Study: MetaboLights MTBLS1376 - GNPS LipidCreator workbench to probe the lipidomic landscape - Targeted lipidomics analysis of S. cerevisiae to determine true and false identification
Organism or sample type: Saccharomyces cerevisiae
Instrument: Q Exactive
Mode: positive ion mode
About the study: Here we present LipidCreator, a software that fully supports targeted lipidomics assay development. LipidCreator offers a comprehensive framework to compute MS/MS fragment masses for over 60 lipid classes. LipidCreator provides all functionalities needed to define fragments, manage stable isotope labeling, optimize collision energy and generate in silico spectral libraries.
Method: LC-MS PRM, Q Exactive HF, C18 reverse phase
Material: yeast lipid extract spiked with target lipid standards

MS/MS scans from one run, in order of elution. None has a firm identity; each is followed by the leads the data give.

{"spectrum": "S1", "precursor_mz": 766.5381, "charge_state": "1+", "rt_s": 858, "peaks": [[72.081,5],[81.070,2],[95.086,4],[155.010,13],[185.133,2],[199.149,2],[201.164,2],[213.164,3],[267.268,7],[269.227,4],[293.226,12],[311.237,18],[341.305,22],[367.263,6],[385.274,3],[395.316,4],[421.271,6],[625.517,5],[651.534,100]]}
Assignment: Best ion formula, uncertain: C43H77NO8P+. Estimated probability 0.89.
Annotated peaks: 155.010 C3H8O5P+; 267.268 C18H35O+; 269.227 C20H29+; 311.237 C22H31O+; 341.305 C21H41O3+; 367.263 C25H35O2+; 395.316 C24H43O4+; 421.271 C21H42O6P+; 651.534 C39H74NO4P+•

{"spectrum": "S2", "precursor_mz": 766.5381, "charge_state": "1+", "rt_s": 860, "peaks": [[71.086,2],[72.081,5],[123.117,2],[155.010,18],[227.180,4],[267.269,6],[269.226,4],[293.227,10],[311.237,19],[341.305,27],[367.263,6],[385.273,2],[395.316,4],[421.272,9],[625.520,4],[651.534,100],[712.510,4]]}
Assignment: Best ion formula, uncertain: C43H77NO8P+. Likely class: Glycerophospholipids. Estimated probability 0.89.
Annotated peaks: 155.010 C3H8O5P+; 267.269 C18H35O+; 269.226 C20H29+; 293.227 C22H29+; 311.237 C22H31O+; 341.305 C21H41O3+; 367.263 C25H35O2+; 421.272 C21H42O6P+; 651.534 C39H74NO4P+•

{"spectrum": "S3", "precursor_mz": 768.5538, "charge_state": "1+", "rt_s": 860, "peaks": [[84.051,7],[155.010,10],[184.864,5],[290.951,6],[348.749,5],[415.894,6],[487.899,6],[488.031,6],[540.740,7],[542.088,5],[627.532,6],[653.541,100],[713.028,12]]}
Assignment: Composition C43H79NO8P+; not identified further.

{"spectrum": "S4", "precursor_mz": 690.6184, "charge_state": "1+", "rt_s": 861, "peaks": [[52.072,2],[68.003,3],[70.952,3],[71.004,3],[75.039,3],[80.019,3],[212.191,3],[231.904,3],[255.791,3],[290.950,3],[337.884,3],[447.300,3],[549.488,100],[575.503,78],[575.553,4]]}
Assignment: Reads as inorganic or metal-containing ion. A better scan would help confirm this. Estimated probability 0.78.

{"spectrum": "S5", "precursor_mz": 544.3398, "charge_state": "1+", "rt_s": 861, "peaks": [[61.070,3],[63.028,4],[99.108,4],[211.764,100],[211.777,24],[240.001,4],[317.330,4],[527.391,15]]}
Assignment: Best ion formula, uncertain: C28H51NO7P+. A better scan would help confirm this. Much of the strong signal is not assigned to this ion.

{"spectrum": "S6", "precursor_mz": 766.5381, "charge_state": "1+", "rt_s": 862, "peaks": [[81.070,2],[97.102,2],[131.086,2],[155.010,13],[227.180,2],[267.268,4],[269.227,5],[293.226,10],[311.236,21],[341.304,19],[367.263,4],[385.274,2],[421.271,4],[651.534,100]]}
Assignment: Best ion formula, uncertain: C43H77NO8P+. Estimated probability 0.89.
Annotated peaks: 155.010 C3H8O5P+; 267.268 C18H35O+; 269.227 C20H29+; 293.226 C22H29+; 311.236 C22H31O+; 341.304 C21H41O3+; 367.263 C25H35O2+; 651.534 C39H74NO4P+•

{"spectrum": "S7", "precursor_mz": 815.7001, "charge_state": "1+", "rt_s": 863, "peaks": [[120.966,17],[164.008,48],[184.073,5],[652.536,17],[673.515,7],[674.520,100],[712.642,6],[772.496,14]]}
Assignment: Best ion formula, uncertain: C47H96N2O6P+. Much of the strong signal is not assigned to this ion.

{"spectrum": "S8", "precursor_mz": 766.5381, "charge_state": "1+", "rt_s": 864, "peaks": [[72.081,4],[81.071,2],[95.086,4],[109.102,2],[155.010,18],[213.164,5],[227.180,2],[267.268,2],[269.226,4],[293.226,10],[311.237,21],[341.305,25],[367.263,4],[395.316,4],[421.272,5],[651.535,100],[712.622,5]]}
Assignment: Best ion formula, uncertain: C43H77NO8P+. Estimated probability 0.89.
Annotated peaks: 95.086 C7H11+; 155.010 C3H8O5P+; 213.164 C16H21+; 293.226 C22H29+; 311.237 C22H31O+; 341.305 C21H41O3+; 367.263 C25H35O2+; 395.316 C24H43O4+; 421.272 C21H42O6P+; 651.535 C39H74NO4P+•
